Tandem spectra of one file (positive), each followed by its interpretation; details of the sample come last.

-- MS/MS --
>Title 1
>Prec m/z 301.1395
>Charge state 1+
95.085 (11) = C7H11+
131.085 (9) = C10H11+
133.100 (11) = C10H13+
163.112 (18) = C11H15O+
171.005 (11)
185.133 (9)
187.111 (72) = C13H15O+
191.048 (8)
213.127 (9) = C15H17O+ (CH5NaO3 lost)
217.157 (11)
231.137 (66) = C15H19O2+ (CH3NaO2 lost)
241.194 (10)
245.078 (144) = C12H14NaO4+ (C4H8 lost)
255.206 (8)
272.234 (12)
273.220 (8)
283.204 (21)
301.140 (999) = precursor
-> Tentatively Dibutyl phthalate, CCCCOC(=O)c1ccccc1C(=O)OCCCC or a related isomer (C16H22O4, [M+Na]+). Estimated probability 0.59. It comes off at 796 s.
Ranked candidates for C16H22O4 [M+Na]+: Dibutyl phthalate, CCCCOC(=O)c1ccccc1C(=O)OCCCC: 59% | Diisobutyl phthalate, CC(C)COC(=O)c1ccccc1C(=O)OCC(C)C: 28% | not listed: 13%

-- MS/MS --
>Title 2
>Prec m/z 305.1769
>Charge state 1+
95.085 (19)
100.112 (26)
109.101 (10)
125.015 (9)
140.026 (14)
163.030 (10)
166.159 (103) = C11H20N+
170.096 (129) = C12H12N+
171.104 (15)
206.073 (419) = C12H13ClN+ (C6H13N lost)
207.080 (23)
222.104 (721) = C13H17ClN+ (C5H9N lost)
253.182 (23)
260.200 (12)
287.234 (8)
288.151 (760) = C18H23ClN+ (NH3 lost)
288.196 (81)
305.177 (999) = precursor
-> Ion C18H26ClN2+, likely [M+H]+ of C18H25ClN2; structure open. Estimated probability 0.86. It comes off at 832 s.

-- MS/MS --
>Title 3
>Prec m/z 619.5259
304.233 (22)
306.172 (25)
321.271 (79)
322.274 (48)
350.414 (21)
519.281 (31)
556.168 (22)
561.324 (25)
562.448 (22)
574.461 (41)
575.222 (22)
583.605 (694)
584.609 (26)
587.513 (26)
599.623 (37)
601.518 (999) = C39H69O4+ (H2O lost)
602.538 (86)
617.698 (32)
-> Ion C39H71O5+, likely [M+H]+ of C39H70O5; structure open. Estimated probability 0.75. It comes off at 791 s.

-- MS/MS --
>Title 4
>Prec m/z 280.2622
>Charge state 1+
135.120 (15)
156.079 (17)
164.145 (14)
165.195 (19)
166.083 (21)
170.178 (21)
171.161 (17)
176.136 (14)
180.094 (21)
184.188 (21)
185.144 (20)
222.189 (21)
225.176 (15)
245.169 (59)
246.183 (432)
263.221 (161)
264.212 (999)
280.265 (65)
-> Ion formula probably C18H34NO+. A better scan would help confirm this. Much of the strong signal is not assigned to this ion. It comes off at 756 s.

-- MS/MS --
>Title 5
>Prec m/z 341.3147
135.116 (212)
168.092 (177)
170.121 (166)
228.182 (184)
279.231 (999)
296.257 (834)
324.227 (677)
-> Ion formula probably C20H41N2O2+. A better scan would help confirm this. It comes off at 757 s.

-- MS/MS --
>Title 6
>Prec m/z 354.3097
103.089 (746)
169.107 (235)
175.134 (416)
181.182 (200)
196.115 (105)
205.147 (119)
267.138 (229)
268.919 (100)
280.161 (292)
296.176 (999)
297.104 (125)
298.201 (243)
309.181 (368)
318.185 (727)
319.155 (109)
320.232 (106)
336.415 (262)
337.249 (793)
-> Ion formula probably C23H41NNa+. This ion alone may not settle the call. Much of the strong signal is not assigned to this ion. It comes off at 794 s.

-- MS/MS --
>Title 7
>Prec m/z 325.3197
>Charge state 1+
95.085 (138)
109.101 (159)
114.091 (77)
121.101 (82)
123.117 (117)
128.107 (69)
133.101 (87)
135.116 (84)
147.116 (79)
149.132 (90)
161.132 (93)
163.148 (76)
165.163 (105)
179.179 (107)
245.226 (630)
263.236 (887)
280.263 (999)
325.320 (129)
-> Precursor loses C2H7N to 280.263. By mass alone: 165.163 C12H21+, 128.107 C7H14NO+, 123.117 C9H15+, 121.101 C9H13+, 114.091 C6H12NO+, 109.101 C8H13+, 95.085 C7H11+. Tentative formulas, best first: C20H41N2O+ 0.22. It comes off at 774 s.

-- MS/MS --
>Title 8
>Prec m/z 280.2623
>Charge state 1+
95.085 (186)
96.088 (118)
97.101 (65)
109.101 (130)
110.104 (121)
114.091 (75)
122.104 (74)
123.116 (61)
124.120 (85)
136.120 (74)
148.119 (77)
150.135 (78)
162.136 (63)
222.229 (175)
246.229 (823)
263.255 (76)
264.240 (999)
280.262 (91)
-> The ion is C18H34NO+. A better scan would help confirm this. Much of the strong signal is not assigned to this ion. It comes off at 825 s.

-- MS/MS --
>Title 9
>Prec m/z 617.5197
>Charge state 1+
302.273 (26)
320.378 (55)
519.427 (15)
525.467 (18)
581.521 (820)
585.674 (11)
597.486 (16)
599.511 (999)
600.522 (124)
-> Precursor loses H2O to 599.511. Tentative formulas, best first: C38H69N2O4+ 0.65; C36H70N2NaO4+ 0.09. If right, neutral C38H68N2O4, [M+H]+. It comes off at 758 s.

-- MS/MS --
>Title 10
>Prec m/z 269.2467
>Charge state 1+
95.085 (310) = C7H11+
97.101 (170) = C7H13+
107.085 (143) = C8H11+
109.101 (999) = C8H13+
111.117 (258) = C8H15+
121.101 (209) = C9H13+
123.117 (893) = C9H15+
127.111 (324) = C8H15O+
135.117 (257) = C10H15+
137.132 (548) = C10H17+
149.132 (381)
151.148 (208) = C11H19+
163.148 (359)
177.163 (175)
191.179 (430) = C14H23+ (C3H10O2 lost)
193.195 (141) = C14H25+ (C3H8O2 lost)
233.226 (255) = C17H29+ (2 H2O lost)
269.246 (258) = precursor
-> Ion C17H33O2+, likely [M+H]+ of C17H32O2; structure open. Estimated probability 0.84. It comes off at 780 s.

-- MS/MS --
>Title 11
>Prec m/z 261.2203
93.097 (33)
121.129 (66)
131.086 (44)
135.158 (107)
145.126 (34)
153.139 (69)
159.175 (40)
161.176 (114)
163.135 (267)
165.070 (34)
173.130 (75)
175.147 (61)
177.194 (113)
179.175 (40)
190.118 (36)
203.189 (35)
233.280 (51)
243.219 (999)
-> The ion is C18H29O+. A better scan would help confirm this. Much of the strong signal is not assigned to this ion. It comes off at 808 s.

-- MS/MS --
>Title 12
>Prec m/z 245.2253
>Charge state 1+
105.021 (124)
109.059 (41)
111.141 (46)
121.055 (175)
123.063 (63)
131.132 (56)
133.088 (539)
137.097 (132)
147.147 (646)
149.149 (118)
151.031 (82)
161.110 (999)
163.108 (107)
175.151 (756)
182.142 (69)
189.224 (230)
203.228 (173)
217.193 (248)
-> The ion is C18H29+. A better scan would help confirm this. Much of the strong signal is not assigned to this ion. It comes off at 811 s.

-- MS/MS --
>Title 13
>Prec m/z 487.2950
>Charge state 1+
263.045 (15)
319.109 (217) = C17H20O4P+
375.171 (999) = C21H28O4P+
431.234 (138) = C25H36O4P+ (C4H8 lost)
-> Tentatively CC(C)(C)c1cc2c(c(C(C)(C)C)c1)OP(=O)(O)Oc1c(cc(C(C)(C)C)cc1C(C)(C)C)C2 (C29H43O4P, [M+H]+). Estimated probability 0.54. It comes off at 803 s.
Ranked candidates for C29H43O4P [M+H]+: CC(C)(C)c1cc2c(c(C(C)(C)C)c1)OP(=O)(O)Oc1c(cc(C(C)(C)C)cc1C(C)(C)C)C2: 54% | CC(C)(C)c1ccc2c(C(C)(C)C)c1Cc1c(C(C)(C)C)ccc(c1C(C)(C)C)OP(=O)(O)O2: 4% | COP1(=O)Oc2c(cc(C(C)(C)C)cc2C(C)(C)C)-c2cc(C(C)(C)C)cc(C(C)(C)C)c2O1: 4% | CC(C)(C)c1cc2c(c(C(C)(C)C)c1)Cc1c(cc(C(C)(C)C)cc1C(C)(C)C)OP(=O)(O)O2: 4% | not listed: 34%

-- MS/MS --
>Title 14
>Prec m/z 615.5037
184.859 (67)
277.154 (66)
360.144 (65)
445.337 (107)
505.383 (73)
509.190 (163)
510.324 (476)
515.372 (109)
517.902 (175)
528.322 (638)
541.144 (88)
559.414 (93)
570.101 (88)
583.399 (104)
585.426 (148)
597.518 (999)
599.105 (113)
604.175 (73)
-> Ion formula probably C36H68N2NaO4+. This ion alone may not settle the call. It comes off at 763 s.

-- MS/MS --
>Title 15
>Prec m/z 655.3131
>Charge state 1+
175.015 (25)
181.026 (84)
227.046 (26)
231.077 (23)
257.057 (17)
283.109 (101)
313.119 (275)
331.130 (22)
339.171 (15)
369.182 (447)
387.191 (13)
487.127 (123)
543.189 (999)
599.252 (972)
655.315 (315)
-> Precursor loses C4H8 to 599.252. Tentative formulas, best first: C40H44N2NaO5+ 0.20. It comes off at 805 s.

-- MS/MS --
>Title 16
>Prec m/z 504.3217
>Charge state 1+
108.044 (21)
128.953 (59)
184.888 (21)
190.161 (11)
192.804 (16)
224.089 (22)
319.109 (52) = C17H20O4P+
375.171 (999) = C21H28O4P+
389.967 (12)
403.048 (14)
403.201 (14)
431.234 (618) = C25H36O4P+ (C4H11N lost)
438.431 (14)
487.296 (161) = C29H44O4P+ (NH3 lost)
-> Ion formula probably C29H47NO4P+. Estimated probability 0.59. It comes off at 800 s.
Ranked candidates for C29H43O4P [M+NH4]+: CC(C)(C)c1cc2c(c(C(C)(C)C)c1)OP(=O)(O)Oc1c(cc(C(C)(C)C)cc1C(C)(C)C)C2: 47% | not listed: 53%

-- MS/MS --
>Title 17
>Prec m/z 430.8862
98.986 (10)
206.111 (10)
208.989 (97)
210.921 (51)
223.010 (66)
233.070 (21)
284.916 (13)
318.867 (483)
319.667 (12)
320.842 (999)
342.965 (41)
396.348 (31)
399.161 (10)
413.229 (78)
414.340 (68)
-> Reads as inorganic or metal-containing ion. Estimated probability 0.80. It comes off at 784 s.

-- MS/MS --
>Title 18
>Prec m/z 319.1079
263.046 (999) = C12H8FN2O4+ (C4H8 lost)
319.109 (628) = precursor
-> Ion formula probably C16H16FN2O4+. A better scan would help confirm this. Estimated probability 0.80. It comes off at 824 s.

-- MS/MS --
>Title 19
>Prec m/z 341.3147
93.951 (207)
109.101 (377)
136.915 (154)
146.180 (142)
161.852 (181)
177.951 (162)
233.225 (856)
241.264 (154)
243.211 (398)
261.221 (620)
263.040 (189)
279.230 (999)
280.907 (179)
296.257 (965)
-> Ion formula probably C20H41N2O2+. A better scan would help confirm this. It comes off at 824 s.

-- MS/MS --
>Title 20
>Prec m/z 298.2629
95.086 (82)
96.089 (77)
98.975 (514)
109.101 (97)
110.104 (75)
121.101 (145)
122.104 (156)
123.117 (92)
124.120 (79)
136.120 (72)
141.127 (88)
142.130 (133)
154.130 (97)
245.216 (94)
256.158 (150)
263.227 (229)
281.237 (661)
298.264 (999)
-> Precursor loses NH3 to 281.237, H2O + NH3 to 263.227. By mass alone: 95.086 C7H11+. It comes off at 782 s.

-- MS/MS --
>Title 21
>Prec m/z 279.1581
95.085 (145) = C7H11+
109.101 (110) = C8H13+
113.096 (66) = C7H13O+
121.101 (63) = C9H13+
123.117 (88) = C9H15+
133.101 (75) = C10H13+
135.117 (66) = C10H15+
137.132 (72) = C10H17+
149.023 (999) = C8H5O3+
149.132 (40)
151.148 (30)
153.127 (83) = C10H17O+
173.132 (29)
219.211 (50)
233.225 (35)
243.211 (66)
261.221 (214)
262.223 (30)
-> Ion C16H23O4+, likely [M+H]+ of C16H22O4; structure open. Estimated probability 0.96. It comes off at 804 s.
Ranked candidates for C16H22O4 [M+H]+: Dibutyl phthalate, CCCCOC(=O)c1ccccc1C(=O)OCCCC: 30% | Diisobutyl phthalate, CC(C)COC(=O)c1ccccc1C(=O)OCC(C)C: 10% | MEHP, CCCCC(CC)COC(=O)c1ccccc1C(=O)O: 4% | not listed: 56%

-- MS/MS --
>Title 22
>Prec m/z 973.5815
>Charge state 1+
319.132 (36)
375.087 (578)
431.231 (297) = C18H41O7P2+
432.399 (15)
487.231 (999)
491.402 (15)
692.174 (10)
755.324 (11)
868.068 (13)
887.997 (30)
888.969 (24)
891.135 (11)
914.602 (19)
929.452 (27)
955.462 (20)
956.601 (12)
960.180 (11)
-> Ion formula probably C58H87O8P2+. A better scan would help confirm this. Estimated probability 0.82. It comes off at 826 s.
Ranked candidates for C29H43O4P [2M+H]+: CC(C)(C)c1cc2c(c(C(C)(C)C)c1)OP(=O)(O)Oc1c(cc(C(C)(C)C)cc1C(C)(C)C)C2: 30% | not listed: 70%

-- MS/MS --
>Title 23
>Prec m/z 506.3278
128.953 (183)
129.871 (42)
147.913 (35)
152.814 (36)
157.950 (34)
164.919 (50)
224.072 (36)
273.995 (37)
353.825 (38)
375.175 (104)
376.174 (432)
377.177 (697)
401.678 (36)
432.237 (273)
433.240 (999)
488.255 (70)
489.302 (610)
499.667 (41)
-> Precursor loses NH3 to 489.302. It comes off at 811 s.

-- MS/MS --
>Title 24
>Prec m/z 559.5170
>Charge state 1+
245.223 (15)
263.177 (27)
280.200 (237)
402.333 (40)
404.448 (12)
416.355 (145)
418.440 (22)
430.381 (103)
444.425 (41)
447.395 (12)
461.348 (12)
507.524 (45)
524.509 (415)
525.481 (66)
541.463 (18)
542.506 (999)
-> Reads as inorganic or metal-containing ion. Estimated probability 0.80. It comes off at 759 s.

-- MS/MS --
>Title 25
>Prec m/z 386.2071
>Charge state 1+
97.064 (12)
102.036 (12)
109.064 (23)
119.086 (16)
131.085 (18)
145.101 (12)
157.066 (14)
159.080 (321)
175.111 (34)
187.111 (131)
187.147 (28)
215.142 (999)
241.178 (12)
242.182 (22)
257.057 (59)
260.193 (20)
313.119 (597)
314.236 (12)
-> Tentative formulas, best first: C19H33NO5P+ 0.63. If right, neutral C19H32NO5P, [M+H]+. Under C19H33NO5P+: peaks explained: 313.119 C15H22O5P+, 257.057 C11H14O5P+, 215.142 C15H19O+, 187.111 C13H15O+, 159.080 C11H11O+. It comes off at 765 s.

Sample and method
Species: Mus musculus
MS platform: LTQ Orbitrap Velos
Preparation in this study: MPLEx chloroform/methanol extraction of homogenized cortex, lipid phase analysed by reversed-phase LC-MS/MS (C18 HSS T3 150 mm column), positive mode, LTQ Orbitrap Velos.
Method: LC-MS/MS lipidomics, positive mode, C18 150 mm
Extract: MPLEx chloroform/methanol, lipid phase
Material: brain cortex
Treatment: West Nile virus E218A mutant
Strain: C57BL/6J
Time: 6 days
Dataset: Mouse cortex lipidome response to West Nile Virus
